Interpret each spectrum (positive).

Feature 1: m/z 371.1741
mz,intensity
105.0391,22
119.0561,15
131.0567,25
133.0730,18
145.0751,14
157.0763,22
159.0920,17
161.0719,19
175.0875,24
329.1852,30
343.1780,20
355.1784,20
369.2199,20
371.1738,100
Mass differences fit CO to 343.1780. Elutes at 3.4 min.

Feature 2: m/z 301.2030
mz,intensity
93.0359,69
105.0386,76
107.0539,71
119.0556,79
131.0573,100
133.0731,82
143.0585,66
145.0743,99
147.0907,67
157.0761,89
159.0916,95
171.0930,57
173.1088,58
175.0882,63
No annotation. Elutes at 3.6 min.

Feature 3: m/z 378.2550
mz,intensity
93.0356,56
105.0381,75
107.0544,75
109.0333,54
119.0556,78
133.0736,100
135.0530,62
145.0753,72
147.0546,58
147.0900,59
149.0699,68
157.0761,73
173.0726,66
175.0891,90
Ion formula probably C24H32N3O+. Another ion of the same compound would help confirm this. Much of the strong signal is not assigned to this ion. Elutes at 3.6 min.

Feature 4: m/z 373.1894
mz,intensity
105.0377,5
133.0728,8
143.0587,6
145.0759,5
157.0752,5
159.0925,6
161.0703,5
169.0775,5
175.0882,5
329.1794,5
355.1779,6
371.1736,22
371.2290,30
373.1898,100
Mass differences fit H2O to 355.1779. Small ions: 145.0759 C9H9N2+. Elutes at 3.5 min.

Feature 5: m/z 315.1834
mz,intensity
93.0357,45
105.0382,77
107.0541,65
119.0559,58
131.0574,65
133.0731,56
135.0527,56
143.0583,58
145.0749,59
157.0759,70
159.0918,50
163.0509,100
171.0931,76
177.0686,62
Unassigned. Elutes at 3.5 min.

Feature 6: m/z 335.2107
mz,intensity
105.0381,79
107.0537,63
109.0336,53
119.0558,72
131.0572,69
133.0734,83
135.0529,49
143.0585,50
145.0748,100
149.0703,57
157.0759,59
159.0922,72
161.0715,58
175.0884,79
Unassigned. Elutes at 3.4 min.

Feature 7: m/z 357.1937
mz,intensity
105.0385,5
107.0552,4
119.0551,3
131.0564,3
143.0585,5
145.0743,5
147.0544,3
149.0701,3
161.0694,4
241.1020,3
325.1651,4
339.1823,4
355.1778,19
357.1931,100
Mass differences fit H2O to 339.1823. Ranked ion formulas (unconfirmed): C17H30N2O4P+ 0.37. Elutes at 3.7 min.

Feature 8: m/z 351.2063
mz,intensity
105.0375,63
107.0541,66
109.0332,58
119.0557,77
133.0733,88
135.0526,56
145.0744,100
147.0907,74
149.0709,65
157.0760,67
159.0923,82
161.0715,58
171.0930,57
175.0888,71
No annotation. Elutes at 3.4 min.

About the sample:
Source: Sarcophyton trocheliophorum
Acquired on: maXis
Method: C18 reverse phase, ESI positive, maXis
Latitude and longitude as deposited: 7.31 N, 134.52 E
Material: soft coral crude extract
Setting: KB Channel
Extract: dichloromethane-methanol (1:1)
Title: Sarcophyton coral samples from Palau
